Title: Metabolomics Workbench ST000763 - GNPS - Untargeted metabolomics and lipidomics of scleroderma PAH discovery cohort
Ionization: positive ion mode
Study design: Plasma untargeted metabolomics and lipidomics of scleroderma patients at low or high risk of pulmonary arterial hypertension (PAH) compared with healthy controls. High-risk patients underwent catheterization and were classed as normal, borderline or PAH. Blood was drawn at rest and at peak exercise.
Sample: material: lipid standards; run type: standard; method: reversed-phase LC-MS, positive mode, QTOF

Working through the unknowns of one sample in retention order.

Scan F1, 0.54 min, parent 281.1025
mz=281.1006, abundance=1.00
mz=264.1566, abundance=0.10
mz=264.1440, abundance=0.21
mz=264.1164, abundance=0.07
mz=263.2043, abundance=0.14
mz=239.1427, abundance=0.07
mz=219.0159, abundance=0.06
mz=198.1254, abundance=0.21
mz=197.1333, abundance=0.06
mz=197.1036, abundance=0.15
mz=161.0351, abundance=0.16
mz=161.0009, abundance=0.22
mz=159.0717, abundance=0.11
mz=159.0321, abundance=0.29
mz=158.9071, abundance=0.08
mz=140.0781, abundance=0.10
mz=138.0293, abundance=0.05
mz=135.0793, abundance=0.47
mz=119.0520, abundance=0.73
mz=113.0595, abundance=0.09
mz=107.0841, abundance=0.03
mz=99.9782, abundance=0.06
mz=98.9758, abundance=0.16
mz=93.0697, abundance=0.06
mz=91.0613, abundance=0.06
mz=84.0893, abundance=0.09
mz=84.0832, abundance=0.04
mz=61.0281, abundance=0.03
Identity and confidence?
By mass alone: 93.0697 C7H9+.

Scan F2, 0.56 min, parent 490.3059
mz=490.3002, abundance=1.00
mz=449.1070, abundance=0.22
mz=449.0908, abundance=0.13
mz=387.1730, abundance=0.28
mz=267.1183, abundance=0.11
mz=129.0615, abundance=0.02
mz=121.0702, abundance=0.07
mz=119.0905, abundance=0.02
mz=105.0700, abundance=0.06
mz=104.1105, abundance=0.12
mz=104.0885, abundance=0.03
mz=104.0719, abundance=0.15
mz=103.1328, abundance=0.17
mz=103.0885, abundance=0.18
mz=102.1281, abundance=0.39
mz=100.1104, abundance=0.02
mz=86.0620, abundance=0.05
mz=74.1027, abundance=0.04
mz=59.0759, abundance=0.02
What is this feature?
By mass alone: 105.0700 C8H9+, 102.1281 C6H16N+.

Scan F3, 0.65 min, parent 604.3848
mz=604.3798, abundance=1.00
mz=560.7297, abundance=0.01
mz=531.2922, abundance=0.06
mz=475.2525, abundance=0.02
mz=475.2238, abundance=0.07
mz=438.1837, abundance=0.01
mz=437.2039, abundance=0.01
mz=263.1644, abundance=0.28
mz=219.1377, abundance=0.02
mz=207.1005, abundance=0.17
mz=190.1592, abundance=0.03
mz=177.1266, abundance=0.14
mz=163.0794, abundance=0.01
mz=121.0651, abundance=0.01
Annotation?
By mass alone: 121.0651 C8H9O+. Ranked ion formulas (unconfirmed): C34H54NO8+ (61% of fragment height).

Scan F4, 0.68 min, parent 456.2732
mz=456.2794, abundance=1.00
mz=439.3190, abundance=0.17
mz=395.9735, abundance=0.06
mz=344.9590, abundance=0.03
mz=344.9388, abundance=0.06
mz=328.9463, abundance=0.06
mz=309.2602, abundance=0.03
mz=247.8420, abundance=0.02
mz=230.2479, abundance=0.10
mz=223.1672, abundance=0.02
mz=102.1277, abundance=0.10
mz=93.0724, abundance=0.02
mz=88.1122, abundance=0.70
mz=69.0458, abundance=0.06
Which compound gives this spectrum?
By mass alone: 102.1277 C6H16N+, 88.1122 C5H14N+.

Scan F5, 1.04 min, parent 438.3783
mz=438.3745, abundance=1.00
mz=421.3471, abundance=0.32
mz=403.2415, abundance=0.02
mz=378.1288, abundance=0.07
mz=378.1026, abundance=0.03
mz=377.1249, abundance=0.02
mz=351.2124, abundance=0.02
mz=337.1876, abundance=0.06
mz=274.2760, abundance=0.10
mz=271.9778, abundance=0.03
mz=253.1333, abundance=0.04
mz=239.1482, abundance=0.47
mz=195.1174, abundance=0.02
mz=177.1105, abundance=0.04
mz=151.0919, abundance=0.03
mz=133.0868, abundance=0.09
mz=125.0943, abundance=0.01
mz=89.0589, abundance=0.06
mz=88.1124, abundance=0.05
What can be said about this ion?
By mass alone: 133.0868 C6H13O3+, 89.0589 C4H9O2+, 88.1124 C5H14N+.

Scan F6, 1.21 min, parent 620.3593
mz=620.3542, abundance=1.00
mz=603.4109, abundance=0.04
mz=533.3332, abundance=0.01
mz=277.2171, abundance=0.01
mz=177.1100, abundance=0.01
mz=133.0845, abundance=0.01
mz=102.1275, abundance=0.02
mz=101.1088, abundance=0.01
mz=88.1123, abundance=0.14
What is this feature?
By mass alone: 102.1275 C6H16N+, 88.1123 C5H14N+.

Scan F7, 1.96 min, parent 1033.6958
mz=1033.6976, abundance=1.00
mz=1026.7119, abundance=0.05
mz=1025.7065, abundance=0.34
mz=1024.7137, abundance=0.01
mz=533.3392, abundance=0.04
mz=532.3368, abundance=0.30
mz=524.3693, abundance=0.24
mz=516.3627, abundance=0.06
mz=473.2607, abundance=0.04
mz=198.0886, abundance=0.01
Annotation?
Best ion formula, uncertain: C52H104N2NaO12P2+. Another ion of the same compound would help confirm this.

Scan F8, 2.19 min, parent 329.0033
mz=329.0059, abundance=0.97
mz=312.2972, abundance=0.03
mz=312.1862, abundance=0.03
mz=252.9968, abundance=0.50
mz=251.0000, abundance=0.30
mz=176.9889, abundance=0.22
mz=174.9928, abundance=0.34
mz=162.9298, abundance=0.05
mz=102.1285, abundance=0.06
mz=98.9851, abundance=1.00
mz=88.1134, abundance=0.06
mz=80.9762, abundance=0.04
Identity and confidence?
By mass alone: 102.1285 C6H16N+. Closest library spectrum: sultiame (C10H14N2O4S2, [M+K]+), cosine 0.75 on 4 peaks; too weak to name it.
